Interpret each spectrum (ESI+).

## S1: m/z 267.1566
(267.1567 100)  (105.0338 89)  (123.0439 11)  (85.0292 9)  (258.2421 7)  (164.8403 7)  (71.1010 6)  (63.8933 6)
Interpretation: Ion formula probably C13H24NaO4+. tR 137 s.
Candidates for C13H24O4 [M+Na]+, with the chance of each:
- Brassylic acid, O=C(O)CCCCCCCCCCCC(=O)O 15%
- something else 85%

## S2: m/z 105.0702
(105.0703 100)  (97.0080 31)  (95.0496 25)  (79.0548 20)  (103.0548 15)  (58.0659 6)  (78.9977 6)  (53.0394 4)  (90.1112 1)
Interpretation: The ion is C8H9+. tR 117 s.

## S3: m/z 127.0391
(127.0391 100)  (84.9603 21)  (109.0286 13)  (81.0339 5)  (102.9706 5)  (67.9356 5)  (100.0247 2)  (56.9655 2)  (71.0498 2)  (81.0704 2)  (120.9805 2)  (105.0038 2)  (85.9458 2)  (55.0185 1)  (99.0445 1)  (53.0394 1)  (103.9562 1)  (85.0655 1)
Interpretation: Precursor loses H2O to 109.0286, CH2O2 to 81.0339. The ion is C6H7O3+. tR 93 s.

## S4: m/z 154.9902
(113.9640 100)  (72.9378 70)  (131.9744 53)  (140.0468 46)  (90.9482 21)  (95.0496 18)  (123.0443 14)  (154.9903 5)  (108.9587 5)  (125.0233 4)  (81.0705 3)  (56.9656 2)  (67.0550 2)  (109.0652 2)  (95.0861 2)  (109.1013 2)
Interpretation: Reads as inorganic or metal-containing ion. tR 133 s.

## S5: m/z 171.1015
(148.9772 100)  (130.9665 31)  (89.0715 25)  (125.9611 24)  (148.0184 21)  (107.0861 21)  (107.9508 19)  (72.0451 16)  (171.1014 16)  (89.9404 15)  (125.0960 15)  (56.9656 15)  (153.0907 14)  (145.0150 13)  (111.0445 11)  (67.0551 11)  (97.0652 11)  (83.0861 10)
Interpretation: Precursor loses H2O to 153.0907, CH2O2 to 125.0960, CH2O2 + H2O to 107.0861. C9H15O3+; most likely C9H14O3 as [M+H]+. No structure assigned. Much of the strong signal is not assigned to this ion. tR 130 s.

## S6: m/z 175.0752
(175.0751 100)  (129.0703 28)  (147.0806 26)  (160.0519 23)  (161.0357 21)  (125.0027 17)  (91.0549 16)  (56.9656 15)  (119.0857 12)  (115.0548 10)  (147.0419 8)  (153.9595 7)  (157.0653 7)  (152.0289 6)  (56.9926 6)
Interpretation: Precursor loses H2O to 157.0653, CO to 147.0806, CH2O2 to 129.0703, C2H4O2 to 115.0548. Main product ions: 147.0806 C10H11O+, 129.0703 C10H9+, 119.0857 C9H11+, 91.0549 C7H7+. C11H11O2+; most likely C11H10O2 as [M+H]+. No structure assigned. tR 123 s.
Candidates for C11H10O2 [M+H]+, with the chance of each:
- Menadiol, Cc1cc(O)c2ccccc2c1O 32%
- something else 68%

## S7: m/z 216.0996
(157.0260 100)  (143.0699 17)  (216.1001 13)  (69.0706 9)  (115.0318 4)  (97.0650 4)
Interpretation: Precursor loses C3H9N to 157.0260. Peaks explained: 157.0260 C8H6NaO2+, 97.0650 C6H9O+, 69.0706 C5H9+. C11H15NNaO2+; most likely C11H15NO2 as [M+Na]+. No structure assigned. tR 120 s.

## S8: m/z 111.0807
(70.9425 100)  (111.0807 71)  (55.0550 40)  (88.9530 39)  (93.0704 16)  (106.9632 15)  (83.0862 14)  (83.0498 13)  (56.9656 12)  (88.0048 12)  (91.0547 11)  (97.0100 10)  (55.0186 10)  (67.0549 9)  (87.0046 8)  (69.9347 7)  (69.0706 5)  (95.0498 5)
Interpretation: Precursor loses H2O to 93.0704, CO to 83.0862, C2H4 to 83.0498. The ion is C7H11O+. tR 115 s.

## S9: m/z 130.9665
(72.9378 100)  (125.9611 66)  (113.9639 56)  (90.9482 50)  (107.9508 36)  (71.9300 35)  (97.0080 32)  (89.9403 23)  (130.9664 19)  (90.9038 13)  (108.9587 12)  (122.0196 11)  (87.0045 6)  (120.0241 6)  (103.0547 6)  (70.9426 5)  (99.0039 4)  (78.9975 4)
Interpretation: Reads as inorganic or metal-containing ion. tR 104 s.

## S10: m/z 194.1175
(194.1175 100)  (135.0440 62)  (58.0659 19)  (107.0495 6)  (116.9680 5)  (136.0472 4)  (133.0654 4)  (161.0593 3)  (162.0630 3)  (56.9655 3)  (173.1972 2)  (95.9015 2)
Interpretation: Precursor loses C3H9N to 135.0440. [M]+ of C11H16NO2; best candidate, uncertain: (4-carboxyphenyl)methyl-trimethylazanium, C[N+](C)(C)Cc1ccc(C(=O)O)cc1. tR 125 s.
Candidates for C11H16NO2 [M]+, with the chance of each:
- (4-carboxyphenyl)methyl-trimethylazanium, C[N+](C)(C)Cc1ccc(C(=O)O)cc1 56%
- (3-carboxyphenyl)methyl-trimethylazanium, C[N+](C)(C)Cc1cccc(C(=O)O)c1 6%
- something else 38%

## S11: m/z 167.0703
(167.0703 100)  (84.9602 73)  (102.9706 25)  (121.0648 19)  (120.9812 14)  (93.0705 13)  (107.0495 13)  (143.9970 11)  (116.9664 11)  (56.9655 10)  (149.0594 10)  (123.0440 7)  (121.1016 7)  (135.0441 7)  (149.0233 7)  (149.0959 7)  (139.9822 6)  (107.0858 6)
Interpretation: Precursor loses H2O to 149.0594, CH2O2 to 121.0648, C2H4O2 to 107.0495, C2H2O3 to 93.0705. The ion is C9H11O3+. A better scan would help confirm this. tR 117 s.

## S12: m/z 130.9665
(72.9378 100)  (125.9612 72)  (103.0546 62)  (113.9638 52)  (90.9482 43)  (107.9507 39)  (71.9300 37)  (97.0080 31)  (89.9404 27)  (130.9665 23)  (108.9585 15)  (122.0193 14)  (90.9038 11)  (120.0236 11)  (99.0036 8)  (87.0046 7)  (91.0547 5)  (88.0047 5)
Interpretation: Reads as inorganic or metal-containing ion. tR 135 s.

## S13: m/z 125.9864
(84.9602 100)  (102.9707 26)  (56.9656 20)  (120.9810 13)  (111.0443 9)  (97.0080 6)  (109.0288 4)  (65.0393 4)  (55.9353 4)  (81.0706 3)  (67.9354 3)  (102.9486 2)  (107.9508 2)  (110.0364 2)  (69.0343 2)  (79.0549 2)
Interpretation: Reads as calcium adduct ion (CaC3H4NO2+). tR 116 s.

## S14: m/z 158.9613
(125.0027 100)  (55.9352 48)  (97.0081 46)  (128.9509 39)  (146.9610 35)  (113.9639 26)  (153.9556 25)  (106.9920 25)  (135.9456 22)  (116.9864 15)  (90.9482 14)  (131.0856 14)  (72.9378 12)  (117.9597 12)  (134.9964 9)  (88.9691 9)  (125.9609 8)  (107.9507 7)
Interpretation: Reads as inorganic or metal-containing ion. tR 136 s.

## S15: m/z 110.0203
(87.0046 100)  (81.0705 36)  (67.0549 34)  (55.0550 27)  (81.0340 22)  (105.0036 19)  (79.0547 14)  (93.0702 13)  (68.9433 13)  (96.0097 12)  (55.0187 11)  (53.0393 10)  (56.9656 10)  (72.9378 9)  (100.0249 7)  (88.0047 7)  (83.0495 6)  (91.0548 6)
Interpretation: Reads as magnesium adduct ion (MgC2H4N3O+). A better scan would help confirm this. tR 116 s.

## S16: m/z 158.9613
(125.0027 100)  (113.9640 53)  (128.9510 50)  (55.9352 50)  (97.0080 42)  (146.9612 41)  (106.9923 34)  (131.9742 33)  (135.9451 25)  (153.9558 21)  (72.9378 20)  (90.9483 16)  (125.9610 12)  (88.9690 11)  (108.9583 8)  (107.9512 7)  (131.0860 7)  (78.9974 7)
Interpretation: Reads as inorganic or metal-containing ion. tR 105 s.

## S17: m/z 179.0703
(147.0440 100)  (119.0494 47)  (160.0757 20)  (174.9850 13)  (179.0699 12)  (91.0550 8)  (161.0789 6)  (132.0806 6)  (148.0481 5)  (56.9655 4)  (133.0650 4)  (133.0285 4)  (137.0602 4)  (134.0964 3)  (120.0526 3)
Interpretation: Precursor loses CH4O to 147.0440, C2H4O2 to 119.0494. [M+H]+ of C10H10O3; probably Methyl 4-hydroxycinnamate, COC(=O)C=Cc1ccc(O)cc1 or a near isomer. tR 103 s.
Candidates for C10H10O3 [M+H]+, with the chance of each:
- Methyl 4-hydroxycinnamate, COC(=O)C=Cc1ccc(O)cc1 32%
- methyl (2E)-3-(3-hydroxyphenyl)acrylate, COC(=O)C=Cc1cccc(O)c1 4%
- something else 64%

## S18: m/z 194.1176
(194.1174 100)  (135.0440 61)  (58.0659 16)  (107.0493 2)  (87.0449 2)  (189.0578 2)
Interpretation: Precursor loses C3H9N to 135.0440. [M]+ of C11H16NO2; best candidate, uncertain: (4-carboxyphenyl)methyl-trimethylazanium, C[N+](C)(C)Cc1ccc(C(=O)O)cc1. tR 94 s.
Candidates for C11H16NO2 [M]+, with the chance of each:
- (4-carboxyphenyl)methyl-trimethylazanium, C[N+](C)(C)Cc1ccc(C(=O)O)cc1 58%
- (3-carboxyphenyl)methyl-trimethylazanium, C[N+](C)(C)Cc1cccc(C(=O)O)c1 6%
- something else 36%

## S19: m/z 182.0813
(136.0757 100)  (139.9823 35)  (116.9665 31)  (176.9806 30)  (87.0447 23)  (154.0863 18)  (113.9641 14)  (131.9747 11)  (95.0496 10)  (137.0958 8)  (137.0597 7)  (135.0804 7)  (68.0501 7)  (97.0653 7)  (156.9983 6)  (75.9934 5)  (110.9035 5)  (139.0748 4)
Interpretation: Precursor loses CO to 154.0863, CH2O2 to 136.0757. [M+H]+ of C9H11NO3; best candidate, uncertain: 2-(4-hydroxyanilino)propanoic acid, CC(Nc1ccc(O)cc1)C(=O)O. tR 119 s.
Candidates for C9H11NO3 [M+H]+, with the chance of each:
- 2-(4-hydroxyanilino)propanoic acid, CC(Nc1ccc(O)cc1)C(=O)O 68%
- something else 32%

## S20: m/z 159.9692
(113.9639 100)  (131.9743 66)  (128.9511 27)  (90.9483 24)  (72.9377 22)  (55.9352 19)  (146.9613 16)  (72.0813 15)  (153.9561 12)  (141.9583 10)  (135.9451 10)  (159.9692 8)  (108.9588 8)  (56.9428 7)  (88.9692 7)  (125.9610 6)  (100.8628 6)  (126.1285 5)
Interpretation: Reads as inorganic or metal-containing ion. tR 90 s.

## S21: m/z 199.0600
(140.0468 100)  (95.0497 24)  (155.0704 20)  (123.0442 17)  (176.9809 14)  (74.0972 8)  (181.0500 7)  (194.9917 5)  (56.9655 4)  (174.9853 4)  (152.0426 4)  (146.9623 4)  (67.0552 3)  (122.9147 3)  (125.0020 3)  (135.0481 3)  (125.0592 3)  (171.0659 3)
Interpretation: Precursor loses CO2 to 155.0704. Main product ions: 155.0704 C8H11O3+, 95.0497 C6H7O+. Likely Syringic acid, COc1cc(C(=O)O)cc(OC)c1O (C9H10O5, [M+H]+). Class: Benzene and substituted derivatives. tR 131 s.
Candidates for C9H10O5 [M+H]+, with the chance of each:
- Syringic acid, COc1cc(C(=O)O)cc(OC)c1O 79%
- something else 21%

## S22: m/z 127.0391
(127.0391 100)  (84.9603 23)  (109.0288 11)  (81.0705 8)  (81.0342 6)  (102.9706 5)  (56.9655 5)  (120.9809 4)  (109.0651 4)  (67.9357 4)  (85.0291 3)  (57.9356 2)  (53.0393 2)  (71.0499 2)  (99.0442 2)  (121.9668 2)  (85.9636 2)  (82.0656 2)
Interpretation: Precursor loses H2O to 109.0288, C2H2O to 85.0291, CH2O2 to 81.0342. The ion is C6H7O3+. tR 125 s.

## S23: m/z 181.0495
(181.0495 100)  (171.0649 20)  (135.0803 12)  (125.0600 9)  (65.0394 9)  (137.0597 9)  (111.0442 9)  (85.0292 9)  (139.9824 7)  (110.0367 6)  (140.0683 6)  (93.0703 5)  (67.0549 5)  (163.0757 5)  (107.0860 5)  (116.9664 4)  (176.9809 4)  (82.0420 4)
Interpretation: Precursor loses CO2 to 137.0597. Fragment formulas: 125.0600 C7H9O2+, 65.0394 C5H5+. The ion is C9H9O4+. tR 133 s.
Candidates, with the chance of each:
- Syringic acid, COc1cc(C(=O)O)cc(OC)c1O as [M+H-H2O]+ 26%
- 4,6-dihydroxy-5-methylphthalide, Cc1c(O)cc2c(c1O)COC2=O as [M+H]+ 4%
- something else 70%

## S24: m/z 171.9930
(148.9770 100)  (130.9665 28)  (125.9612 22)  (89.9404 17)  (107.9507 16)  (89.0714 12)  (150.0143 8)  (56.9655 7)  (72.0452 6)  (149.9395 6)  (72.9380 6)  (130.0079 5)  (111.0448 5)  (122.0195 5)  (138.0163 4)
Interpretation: Reads as inorganic or metal-containing ion. tR 108 s.

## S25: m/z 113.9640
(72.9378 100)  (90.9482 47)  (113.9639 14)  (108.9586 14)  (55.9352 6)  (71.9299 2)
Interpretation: Reads as iron adduct ion (FeC2H4NO+). tR 109 s.

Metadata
Mass spectrometer: Q Exactive
Method: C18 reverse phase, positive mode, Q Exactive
Run type: blank
Project: ONR Primary - Stool and Plasma
Accession: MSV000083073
